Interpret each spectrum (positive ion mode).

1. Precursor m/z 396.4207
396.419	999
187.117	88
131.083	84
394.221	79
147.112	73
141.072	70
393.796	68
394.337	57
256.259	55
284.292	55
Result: Best ion formula, uncertain: C26H54NO+. This scan alone may not settle the call. Retention 9.4 min.

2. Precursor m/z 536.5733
282.279	999	C18H36NO+
536.578	804	C36H74NO+ precursor
283.283	193
299.299	173
518.490	113
216.924	109
262.253	109
283.232	107
270.315	105	C18H40N+
281.294	97
Result: Best ion formula, uncertain: C36H74NO+. This scan alone may not settle the call. Retention 9.4 min.
Candidates for C36H73NO [M+H]+, with the chance of each: N-octadecyloctadecan-1-imine oxide, CCCCCCCCCCCCCCCCCC=[N+]([O-])CCCCCCCCCCCCCCCCCC (9%) | N-octadecyloctadecanamide, CCCCCCCCCCCCCCCCCCNC(=O)CCCCCCCCCCCCCCCCC (7%) | not listed (84%)

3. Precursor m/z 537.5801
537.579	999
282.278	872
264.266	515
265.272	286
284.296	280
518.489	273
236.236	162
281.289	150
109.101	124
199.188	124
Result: Best ion formula, uncertain: C36H74NO+. What was isolated is the M+1 isotope of that ion. Retention 9.4 min.

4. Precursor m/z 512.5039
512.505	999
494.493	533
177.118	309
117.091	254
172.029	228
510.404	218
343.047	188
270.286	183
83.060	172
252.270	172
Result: Composition C32H66NO3+; not identified further. Retention 9.5 min.

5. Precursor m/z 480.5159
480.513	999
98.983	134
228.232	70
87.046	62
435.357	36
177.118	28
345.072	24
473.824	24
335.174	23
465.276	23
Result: Best ion formula, uncertain: C32H66NO+. This scan alone may not settle the call. Retention 9.5 min.

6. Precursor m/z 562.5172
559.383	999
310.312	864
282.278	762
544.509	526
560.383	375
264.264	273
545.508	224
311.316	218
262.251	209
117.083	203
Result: Composition C36H68NO3+; not identified further. Retention 9.5 min.

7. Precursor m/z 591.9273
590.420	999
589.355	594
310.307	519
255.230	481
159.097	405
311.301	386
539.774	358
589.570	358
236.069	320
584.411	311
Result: No formula scored well. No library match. Retention 9.5 min.

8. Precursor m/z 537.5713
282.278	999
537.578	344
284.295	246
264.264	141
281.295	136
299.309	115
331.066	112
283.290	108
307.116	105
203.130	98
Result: Formula candidates: C35H73N2O+ (39% of fragment height). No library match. Retention 9.5 min.

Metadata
Organism or sample type: Homo sapiens
Mass spectrometer: maXis impact HD
Preparation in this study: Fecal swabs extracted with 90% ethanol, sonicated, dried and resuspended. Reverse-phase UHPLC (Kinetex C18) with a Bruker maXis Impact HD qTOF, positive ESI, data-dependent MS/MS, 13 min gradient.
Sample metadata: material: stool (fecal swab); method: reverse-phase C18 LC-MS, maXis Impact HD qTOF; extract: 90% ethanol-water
Title: American Gut Phase 1 - Metabolomics
Accession: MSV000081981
